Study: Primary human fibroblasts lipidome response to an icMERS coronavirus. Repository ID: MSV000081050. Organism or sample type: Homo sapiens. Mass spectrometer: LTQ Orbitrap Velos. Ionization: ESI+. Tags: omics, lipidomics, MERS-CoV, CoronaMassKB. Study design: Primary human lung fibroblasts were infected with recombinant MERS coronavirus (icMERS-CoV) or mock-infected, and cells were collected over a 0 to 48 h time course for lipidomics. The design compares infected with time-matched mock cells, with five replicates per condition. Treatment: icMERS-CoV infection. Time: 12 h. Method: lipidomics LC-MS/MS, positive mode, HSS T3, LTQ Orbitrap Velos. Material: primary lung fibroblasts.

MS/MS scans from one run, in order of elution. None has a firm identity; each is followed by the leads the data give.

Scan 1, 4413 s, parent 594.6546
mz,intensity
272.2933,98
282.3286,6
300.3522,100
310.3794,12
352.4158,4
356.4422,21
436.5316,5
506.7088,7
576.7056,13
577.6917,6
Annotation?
Composition C40H84NO+; not identified further. This scan alone may not settle the call.

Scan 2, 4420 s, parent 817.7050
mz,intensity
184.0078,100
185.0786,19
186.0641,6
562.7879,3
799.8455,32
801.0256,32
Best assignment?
Best ion formula, uncertain: C47H96N2O6P+. What was isolated is the M+2 isotope of that ion.

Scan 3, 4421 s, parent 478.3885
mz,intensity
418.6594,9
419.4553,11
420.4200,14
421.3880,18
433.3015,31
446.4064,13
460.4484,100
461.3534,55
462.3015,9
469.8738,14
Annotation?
Best ion formula, uncertain: C29H52NO4+. This scan alone may not settle the call. Much of the strong signal is not assigned to this ion.

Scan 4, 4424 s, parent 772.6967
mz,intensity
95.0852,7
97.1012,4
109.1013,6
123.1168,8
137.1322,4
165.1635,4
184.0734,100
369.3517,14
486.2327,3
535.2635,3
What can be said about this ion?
By mass alone: 123.1168 C9H15+, 109.1013 C8H13+, 95.0852 C7H11+.

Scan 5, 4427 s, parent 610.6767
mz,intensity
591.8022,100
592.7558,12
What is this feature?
Reads as inorganic or metal-containing ion. This scan alone may not settle the call.

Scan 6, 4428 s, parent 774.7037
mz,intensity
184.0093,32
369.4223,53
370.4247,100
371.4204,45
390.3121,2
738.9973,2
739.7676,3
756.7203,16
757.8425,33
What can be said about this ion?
Best ion formula, uncertain: C53H90NO2+. What was isolated is the M+2 isotope of that ion.

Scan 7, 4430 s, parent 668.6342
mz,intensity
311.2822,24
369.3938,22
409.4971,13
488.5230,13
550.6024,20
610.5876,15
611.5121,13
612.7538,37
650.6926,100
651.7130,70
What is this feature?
Best ion formula, uncertain: C45H82NO2+.

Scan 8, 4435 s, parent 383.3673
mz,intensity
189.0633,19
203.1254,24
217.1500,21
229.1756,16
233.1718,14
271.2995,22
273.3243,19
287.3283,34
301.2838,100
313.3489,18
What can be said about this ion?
Composition C28H47+; not identified further. This scan alone may not settle the call. Much of the strong signal is not assigned to this ion.

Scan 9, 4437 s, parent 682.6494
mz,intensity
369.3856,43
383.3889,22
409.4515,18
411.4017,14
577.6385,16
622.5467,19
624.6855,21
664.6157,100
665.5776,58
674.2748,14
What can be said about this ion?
Best ion formula, uncertain: C46H84NO2+.

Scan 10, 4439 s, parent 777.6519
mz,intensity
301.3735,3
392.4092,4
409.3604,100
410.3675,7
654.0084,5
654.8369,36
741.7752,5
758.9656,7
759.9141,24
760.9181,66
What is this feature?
Best ion formula, uncertain: C53H86NaO2+. Another ion of the same compound would help confirm this. Much of the strong signal is not assigned to this ion.

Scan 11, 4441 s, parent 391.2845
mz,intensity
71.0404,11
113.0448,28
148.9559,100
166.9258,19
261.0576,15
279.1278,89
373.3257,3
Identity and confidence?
Best ion formula, uncertain: C24H39O4+. This scan alone may not settle the call. Much of the strong signal is not assigned to this ion.

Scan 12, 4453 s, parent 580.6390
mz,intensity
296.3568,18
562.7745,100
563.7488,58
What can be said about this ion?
Reads as inorganic or metal-containing ion. This scan alone may not settle the call.

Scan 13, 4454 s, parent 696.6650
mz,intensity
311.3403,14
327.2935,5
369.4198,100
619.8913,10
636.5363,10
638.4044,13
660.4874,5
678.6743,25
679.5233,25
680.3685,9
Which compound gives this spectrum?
Best ion formula, uncertain: C47H86NO2+. This scan alone may not settle the call. Much of the strong signal is not assigned to this ion.

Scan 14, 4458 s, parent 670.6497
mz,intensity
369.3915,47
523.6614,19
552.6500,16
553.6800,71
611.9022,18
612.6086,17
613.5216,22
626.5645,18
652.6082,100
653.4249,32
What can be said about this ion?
Best ion formula, uncertain: C45H84NO2+. This scan alone may not settle the call. Much of the strong signal is not assigned to this ion.

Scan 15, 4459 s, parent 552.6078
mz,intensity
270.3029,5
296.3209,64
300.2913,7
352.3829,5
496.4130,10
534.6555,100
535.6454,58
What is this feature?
Best ion formula, uncertain: C37H78NO+. This scan alone may not settle the call.

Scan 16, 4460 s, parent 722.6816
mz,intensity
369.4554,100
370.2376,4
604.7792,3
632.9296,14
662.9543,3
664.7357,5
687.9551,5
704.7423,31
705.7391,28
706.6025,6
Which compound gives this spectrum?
Best ion formula, uncertain: C49H88NO2+. This scan alone may not settle the call. Much of the strong signal is not assigned to this ion.

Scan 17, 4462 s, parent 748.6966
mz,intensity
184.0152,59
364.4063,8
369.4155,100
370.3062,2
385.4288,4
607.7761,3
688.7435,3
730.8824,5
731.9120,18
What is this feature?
Best ion formula, uncertain: C51H90NO2+. This scan alone may not settle the call. Much of the strong signal is not assigned to this ion.

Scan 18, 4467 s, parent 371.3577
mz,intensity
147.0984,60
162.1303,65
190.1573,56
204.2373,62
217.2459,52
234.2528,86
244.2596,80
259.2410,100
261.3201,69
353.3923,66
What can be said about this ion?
Best ion formula, uncertain: C27H45+. What was isolated is the M+2 isotope of that ion.

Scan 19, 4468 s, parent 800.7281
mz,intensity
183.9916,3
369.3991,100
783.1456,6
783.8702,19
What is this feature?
Best ion formula, uncertain: C55H94NO2+. This scan alone may not settle the call.

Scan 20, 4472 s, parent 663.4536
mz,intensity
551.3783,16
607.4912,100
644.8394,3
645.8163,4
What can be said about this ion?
Composition C42H64O4P+; not identified further. This scan alone may not settle the call. Much of the strong signal is not assigned to this ion.

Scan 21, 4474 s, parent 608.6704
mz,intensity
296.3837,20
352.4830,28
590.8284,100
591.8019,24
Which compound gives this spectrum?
Best ion formula, uncertain: C41H86NO+. This scan alone may not settle the call.

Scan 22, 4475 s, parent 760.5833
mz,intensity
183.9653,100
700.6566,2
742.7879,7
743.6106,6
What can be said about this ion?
Composition C42H83NO8P+; not identified further. This scan alone may not settle the call.

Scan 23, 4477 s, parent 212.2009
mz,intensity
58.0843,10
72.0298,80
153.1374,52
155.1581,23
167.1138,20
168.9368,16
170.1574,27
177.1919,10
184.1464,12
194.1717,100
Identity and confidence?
Best ion formula, uncertain: C13H26NO+. Much of the strong signal is not assigned to this ion.

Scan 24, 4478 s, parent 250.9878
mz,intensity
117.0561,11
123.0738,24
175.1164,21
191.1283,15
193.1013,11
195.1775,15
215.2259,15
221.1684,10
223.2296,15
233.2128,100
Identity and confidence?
Reads as inorganic or metal-containing ion. This scan alone may not settle the call.

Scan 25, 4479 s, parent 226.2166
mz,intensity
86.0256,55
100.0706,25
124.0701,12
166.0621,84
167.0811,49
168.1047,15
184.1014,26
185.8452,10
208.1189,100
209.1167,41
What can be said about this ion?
Best ion formula, uncertain: C14H28NO+. Another ion of the same compound would help confirm this. Much of the strong signal is not assigned to this ion.

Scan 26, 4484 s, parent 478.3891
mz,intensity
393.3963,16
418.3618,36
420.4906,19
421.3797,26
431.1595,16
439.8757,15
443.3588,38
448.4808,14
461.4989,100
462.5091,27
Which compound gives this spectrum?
Best ion formula, uncertain: C29H52NO4+. Much of the strong signal is not assigned to this ion.

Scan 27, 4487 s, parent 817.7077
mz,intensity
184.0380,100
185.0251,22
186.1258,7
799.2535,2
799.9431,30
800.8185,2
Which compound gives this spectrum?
Tentatively the lipid SM 42:1;O2 (C47H95N2O6P, [M+H]+). What was isolated is the M+2 isotope of that ion.

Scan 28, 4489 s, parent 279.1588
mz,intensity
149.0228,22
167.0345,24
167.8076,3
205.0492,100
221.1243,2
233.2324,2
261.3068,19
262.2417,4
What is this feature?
C16H23O4+; most likely C16H22O4 as [M+H]+. No structure assigned. Much of the strong signal is not assigned to this ion.

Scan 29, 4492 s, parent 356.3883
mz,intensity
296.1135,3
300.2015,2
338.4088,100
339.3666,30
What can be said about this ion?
Composition C23H50NO+; not identified further. This scan alone may not settle the call. Much of the strong signal is not assigned to this ion.

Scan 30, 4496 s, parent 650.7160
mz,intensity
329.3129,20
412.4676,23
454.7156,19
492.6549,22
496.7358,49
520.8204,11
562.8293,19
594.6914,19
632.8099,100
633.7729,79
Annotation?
Reads as inorganic or metal-containing ion.

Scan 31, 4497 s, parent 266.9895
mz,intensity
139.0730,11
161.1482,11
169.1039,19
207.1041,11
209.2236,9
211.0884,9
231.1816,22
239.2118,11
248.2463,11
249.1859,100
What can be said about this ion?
Reads as inorganic or metal-containing ion. This scan alone may not settle the call.

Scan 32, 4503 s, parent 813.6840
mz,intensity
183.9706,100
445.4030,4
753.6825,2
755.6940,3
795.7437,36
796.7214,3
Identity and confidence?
Best ion formula, uncertain: C47H94N2O6P+. This scan alone may not settle the call. Much of the strong signal is not assigned to this ion.

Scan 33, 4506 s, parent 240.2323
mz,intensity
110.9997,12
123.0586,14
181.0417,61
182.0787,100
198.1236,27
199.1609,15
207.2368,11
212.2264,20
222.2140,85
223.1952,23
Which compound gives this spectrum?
Best ion formula, uncertain: C15H30NO+. Much of the strong signal is not assigned to this ion.

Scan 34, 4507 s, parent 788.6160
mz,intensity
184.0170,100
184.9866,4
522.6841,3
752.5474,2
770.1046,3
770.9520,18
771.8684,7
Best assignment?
Best ion formula, uncertain: C44H87NO8P+. This scan alone may not settle the call.
